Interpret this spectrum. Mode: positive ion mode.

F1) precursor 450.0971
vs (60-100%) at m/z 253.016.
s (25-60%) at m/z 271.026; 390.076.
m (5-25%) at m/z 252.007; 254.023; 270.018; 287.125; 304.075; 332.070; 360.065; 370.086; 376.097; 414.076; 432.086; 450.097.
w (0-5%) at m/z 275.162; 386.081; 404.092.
Precursor loses H2O to 432.086, C2H4O2 to 390.076. Formula candidates: C13H21N3NaO13+ 0.08. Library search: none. Energy setting: 20.

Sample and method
Study organism: Homo sapiens
Project: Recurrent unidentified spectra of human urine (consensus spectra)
